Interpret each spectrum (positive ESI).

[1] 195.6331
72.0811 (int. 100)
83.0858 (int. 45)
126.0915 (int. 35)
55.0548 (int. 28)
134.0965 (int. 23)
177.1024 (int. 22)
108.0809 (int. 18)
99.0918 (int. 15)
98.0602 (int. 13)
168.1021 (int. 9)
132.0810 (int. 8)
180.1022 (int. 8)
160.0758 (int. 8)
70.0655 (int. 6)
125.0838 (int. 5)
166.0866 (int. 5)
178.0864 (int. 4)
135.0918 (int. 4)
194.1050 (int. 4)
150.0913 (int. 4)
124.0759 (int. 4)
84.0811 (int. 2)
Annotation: Unassigned. Eluted at 2.6 min.

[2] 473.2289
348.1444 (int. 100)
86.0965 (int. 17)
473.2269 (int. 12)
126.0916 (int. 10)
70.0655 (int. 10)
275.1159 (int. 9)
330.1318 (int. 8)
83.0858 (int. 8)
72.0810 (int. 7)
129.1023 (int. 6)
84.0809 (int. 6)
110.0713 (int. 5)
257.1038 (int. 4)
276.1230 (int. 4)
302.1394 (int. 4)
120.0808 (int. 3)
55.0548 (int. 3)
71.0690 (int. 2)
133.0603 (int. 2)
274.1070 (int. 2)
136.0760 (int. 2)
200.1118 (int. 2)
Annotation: Low-mass fragments fit 129.1023 C6H13N2O+, 126.0916 C7H12NO+, 110.0713 C5H8N3+, 86.0965 C5H12N+, 84.0809 C5H10N+, 83.0858 C6H11+, 72.0810 C4H10N+, 70.0655 C4H8N+. Possible markers: 86.0965 (leucine or isoleucine immonium). Candidate ion formulas, none certain: C25H33N2O7+, score 0.10. Eluted at 2.7 min.

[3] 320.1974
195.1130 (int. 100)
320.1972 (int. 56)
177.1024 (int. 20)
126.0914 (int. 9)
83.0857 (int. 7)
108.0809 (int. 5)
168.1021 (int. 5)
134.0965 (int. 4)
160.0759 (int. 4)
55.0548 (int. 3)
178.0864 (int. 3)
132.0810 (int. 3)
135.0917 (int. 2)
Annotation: Candidate ion formulas, none certain: C17H26N3O3+, score 0.90. Top candidate: [M+H]+ of C17H25N3O3. If C17H26N3O3+: assigned ions: 195.1130 C10H15N2O2+, 177.1024 C10H13N2O+, 168.1021 C9H14NO2+, 134.0965 C9H12N+, 126.0914 C7H12NO+, 108.0809 C7H10N+, 83.0857 C6H11+. Eluted at 2.7 min.

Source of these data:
Source given for the study: environmental samples
Acquired on: Q Exactive
Study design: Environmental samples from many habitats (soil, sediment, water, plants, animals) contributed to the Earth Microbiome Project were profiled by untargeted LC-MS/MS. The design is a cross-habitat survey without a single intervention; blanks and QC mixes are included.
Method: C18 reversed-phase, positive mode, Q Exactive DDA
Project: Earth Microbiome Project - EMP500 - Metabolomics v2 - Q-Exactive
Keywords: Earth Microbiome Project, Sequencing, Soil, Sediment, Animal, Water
